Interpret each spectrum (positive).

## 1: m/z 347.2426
[293.2109 999] = C18H29O3+ (3 H2O lost)
[275.2003 853] = C18H27O2+ (H8O4 lost)
[81.0699 720] = C6H9+
[67.0543 522] = C5H7+
[95.0855 502] = C7H11+
[79.0542 484] = C6H7+
[109.0648 469] = C7H9O+
[93.0699 450] = C7H9+
[105.0699 412] = C8H9+
[123.0804 398] = C8H11O+
Result: A weak lead: FA 18:1;O4, C18H34O6, [M+H]+. Confidence 0.67. Retention time: 304 s.

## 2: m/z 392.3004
[245.1379 999]
[67.0542 670] = C5H7+
[121.1011 564] = C9H13+
[93.0698 545] = C7H9+
[81.0697 499] = C6H9+
[227.1273 491]
[120.0807 458]
[79.0541 451] = C6H7+
[95.0490 420] = C6H7O+
[109.0647 414] = C7H9O+
Result: Tentative composition C20H42NO6+. Confidence 0.69. Retention time: 301 s.

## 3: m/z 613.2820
[462.2665 999]
[126.0218 765] = C2H8NO3S+
[480.2771 528]
[498.2874 426]
[337.2518 355]
[209.1322 270]
[319.2413 199]
[227.1428 174] = C16H19O+
[516.2982 170] = C26H46NO7S+ (H3NO3S lost)
[199.1478 150] = C15H19+
Result: Ion formula C26H49N2O10S2+; adduct and structure open. Likely class: Steroids and steroid derivatives. Confidence 0.97. Retention time: 297 s.

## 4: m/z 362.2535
[291.1950 999] = C18H27O3+ (H9NO3 lost)
[81.0698 315] = C6H9+
[309.2053 309] = C18H29O4+ (2 H2O + NH3 lost)
[123.0803 290] = C8H11O+
[67.0543 224] = C5H7+
[93.0698 221] = C7H9+
[273.1847 214] = C18H25O2+ (H11NO4 lost)
[79.0541 205] = C6H7+
[327.2161 197] = C18H31O5+ (H2O + NH3 lost)
[95.0854 185] = C7H11+
Result: Tentatively delta14-9-PhytoF, CCC(O)C=CC(O)C1CC(O)C(CCCCCCCC(=O)O)O1 or a related isomer (C18H32O6, [M+NH4]+). Confidence 0.53. Retention time: 308 s.
Possible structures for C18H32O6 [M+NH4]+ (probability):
delta14-10-PhytoF, CCC(O)C=CC1OC(C(O)CCCCCCCC(=O)O)CC1O: 0.12
delta14-9-PhytoF, CCC(O)C=CC(O)C1CC(O)C(CCCCCCCC(=O)O)O1: 0.06
FA 18:2+4O, CCC(O)C1CC(O)C(C=CC(O)CCCCCCCC(=O)O)O1: 0.06
delta10-13-PhytoF, CCC1OC(C(O)C=CC(O)CCCCCCCC(=O)O)CC1O: 0.05
other: 0.71

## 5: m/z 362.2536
[291.1949 999] = C18H27O3+ (H9NO3 lost)
[81.0697 562] = C6H9+
[309.2051 520] = C18H29O4+ (2 H2O + NH3 lost)
[97.0648 452] = C6H9O+
[67.0542 425] = C5H7+
[93.0698 422] = C7H9+
[79.0541 375] = C6H7+
[95.0854 342] = C7H11+
[123.0802 338] = C8H11O+
[69.0698 304] = C5H9+
Result: Tentatively delta14-9-PhytoF, CCC(O)C=CC(O)C1CC(O)C(CCCCCCCC(=O)O)O1 or a related isomer (C18H32O6, [M+NH4]+). Confidence 0.57. Retention time: 304 s.
Possible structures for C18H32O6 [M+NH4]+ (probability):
delta14-10-PhytoF, CCC(O)C=CC1OC(C(O)CCCCCCCC(=O)O)CC1O: 0.13
delta14-9-PhytoF, CCC(O)C=CC(O)C1CC(O)C(CCCCCCCC(=O)O)O1: 0.09
delta10-13-PhytoF, CCC1OC(C(O)C=CC(O)CCCCCCCC(=O)O)CC1O: 0.04
FA 18:2+4O, CCC(O)C1CC(O)C(C=CC(O)CCCCCCCC(=O)O)O1: 0.04
other: 0.70

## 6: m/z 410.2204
[107.0490 999] = C7H7O+
[277.2156 423]
[213.0906 390] = C14H13O2+ (C4H23NO5S lost)
[275.1997 379]
[93.0698 296] = C7H9+
[79.0541 287] = C6H7+
[81.0697 250] = C6H9+
[91.0541 240] = C7H7+
[67.0542 232] = C5H7+
[95.0854 220] = C7H11+
Result: Tentative composition C18H36NO7S+. A better scan would help confirm this. Confidence 0.88. Retention time: 300 s.

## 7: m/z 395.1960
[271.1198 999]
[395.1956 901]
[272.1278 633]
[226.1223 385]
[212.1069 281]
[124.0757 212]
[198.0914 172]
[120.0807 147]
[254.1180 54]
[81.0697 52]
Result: Tentative formulas, best first: C23H27N2O4+ 0.80. If right, neutral C23H26N2O4, [M+H]+. Under C23H27N2O4+: main product ions: 272.1278 C16H18NO3+, 254.1180 C16H16NO2+, 226.1223 C15H16NO+, 212.1069 C14H14NO+, 198.0914 C13H12NO+, 124.0757 C7H10NO+, 120.0807 C8H10N+, 81.0697 C6H9+. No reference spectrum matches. Retention time: 298 s.

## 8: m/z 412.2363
[279.2313 999]
[277.2155 980]
[81.0697 823] = C6H9+
[67.0542 730] = C5H7+
[189.1118 642] = C9H17O4+
[95.0854 612] = C7H11+
[97.1011 494] = C7H13+
[295.2262 424]
[125.0959 391] = C8H13O+
[55.0544 316] = C4H7+
Result: Likely formula C18H34O7S ([M+NH4]+, ion C18H38NO7S+). Confidence 0.86. Retention time: 302 s.

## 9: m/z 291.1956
[166.0862 999]
[291.1951 621] = C18H27O3+ precursor
[273.1847 244] = C18H25O2+ (H2O lost)
[109.0646 236] = C7H9O+ (C11H18O2 lost)
[81.0698 220] = C6H9+
[79.0541 187] = C6H7+
[93.0698 174] = C7H9+ (C11H18O3 lost)
[119.0854 164] = C9H11+ (C9H16O3 lost)
[91.0541 162] = C7H7+
[67.0543 161] = C5H7+
Result: Ion formula C18H27O3+; adduct and structure open. May be an in-source fragment. Confidence 0.97. Retention time: 304 s.

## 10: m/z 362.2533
[291.1949 999] = C18H27O3+ (H9NO3 lost)
[81.0698 765] = C6H9+
[309.2055 636] = C18H29O4+ (2 H2O + NH3 lost)
[67.0543 537] = C5H7+
[79.0541 477] = C6H7+
[69.0699 443] = C5H9+
[93.0698 407] = C7H9+
[55.0544 347] = C4H7+
[95.0854 339] = C7H11+
[97.0647 327] = C6H9O+
Result: Tentatively delta14-9-PhytoF, CCC(O)C=CC(O)C1CC(O)C(CCCCCCCC(=O)O)O1 or a related isomer (C18H32O6, [M+NH4]+). Confidence 0.53. Retention time: 297 s.
Possible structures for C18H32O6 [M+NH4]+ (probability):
delta14-10-PhytoF, CCC(O)C=CC1OC(C(O)CCCCCCCC(=O)O)CC1O: 0.12
delta14-9-PhytoF, CCC(O)C=CC(O)C1CC(O)C(CCCCCCCC(=O)O)O1: 0.06
FA 18:2+4O, CCC(O)C1CC(O)C(C=CC(O)CCCCCCCC(=O)O)O1: 0.06
delta10-13-PhytoF, CCC1OC(C(O)C=CC(O)CCCCCCCC(=O)O)CC1O: 0.05
other: 0.71

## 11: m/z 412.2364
[277.2158 999]
[189.1120 945] = C9H17O4+
[97.1011 693] = C7H13+
[125.0960 638] = C8H13O+
[67.0542 624] = C5H7+
[81.0698 502] = C6H9+
[55.0544 460] = C4H7+
[279.2317 442]
[295.2264 356]
[83.0854 350] = C6H11+
Result: Tentative composition C18H38NO7S+. A better scan would help confirm this. Confidence 0.71. Retention time: 298 s.

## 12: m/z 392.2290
[67.0542 999] = C5H7+
[81.0698 836] = C6H9+
[293.2108 772]
[109.0647 740] = C7H9O+
[245.1378 701] = C12H21O5+ (C6H13NO3 lost)
[189.1117 686] = C9H17O4+
[86.0963 573]
[95.0852 566] = C7H11+
[93.0698 494] = C7H9+
[125.0960 487] = C8H13O+
Result: Tentative composition C18H34NO8+. Confidence 0.65. Retention time: 300 s.

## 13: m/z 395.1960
[271.1198 999] = C16H17NO3+•
[395.1956 852] = C23H27N2O4+ precursor
[272.1276 641] = C16H18NO3+ (C7H9NO lost)
[226.1223 458] = C15H16NO+ (C8H11NO3 lost)
[212.1066 370] = C14H14NO+ (C9H13NO3 lost)
[124.0757 252] = C7H10NO+
[120.0808 180] = C8H10N+
[198.0913 173] = C13H12NO+ (C10H15NO3 lost)
[254.1173 82] = C16H16NO2+ (C7H11NO2 lost)
[81.0698 81] = C6H9+
Result: Likely formula C23H26N2O4 ([M+H]+, ion C23H27N2O4+). A better scan would help confirm this. Confidence 0.72. Retention time: 306 s.

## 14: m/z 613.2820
[462.2663 999]
[126.0218 717] = C2H8NO3S+
[480.2768 475]
[498.2873 394]
[337.2514 361]
[209.1322 240]
[319.2411 214]
[227.1428 172] = C16H19O+
[516.2978 159] = C26H46NO7S+ (H3NO3S lost)
[208.0635 146] = C7H14NO4S+
Result: Ion formula C26H49N2O10S2+; adduct and structure open. Likely class: Steroids and steroid derivatives. Confidence 0.97. Retention time: 301 s.

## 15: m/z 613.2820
[462.2662 999]
[126.0218 768] = C2H8NO3S+
[480.2768 583]
[498.2873 455]
[337.2516 342]
[209.1322 219]
[319.2416 215]
[227.1429 161] = C16H19O+
[516.2982 145] = C26H46NO7S+ (H3NO3S lost)
[208.0634 140] = C7H14NO4S+
Result: Tentatively 3-Sulfocholyltaurine, CC(CCC(=O)NCCS(=O)(=O)O)C1CCC2C3C(O)CC4CC(OS(=O)(=O)O)CCC4(C)C3CC(O)C12C or a related isomer (C26H45NO10S2, [M+NH4]+). Likely class: Steroids and steroid derivatives. Confidence 0.52. Retention time: 305 s.
Possible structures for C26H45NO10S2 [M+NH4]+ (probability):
3-Sulfocholyltaurine, CC(CCC(=O)NCCS(=O)(=O)O)C1CCC2C3C(O)CC4CC(OS(=O)(=O)O)CCC4(C)C3CC(O)C12C: 0.26
CC(CCC(=O)NCCS(=O)(=O)O)C1CCC2C3C(OS(=O)(=O)O)CC4CC(O)CCC4(C)C3CC(O)C12C: 0.16
other: 0.58

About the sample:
Source: Mus musculus
Mass spectrometer: Q Exactive
Study: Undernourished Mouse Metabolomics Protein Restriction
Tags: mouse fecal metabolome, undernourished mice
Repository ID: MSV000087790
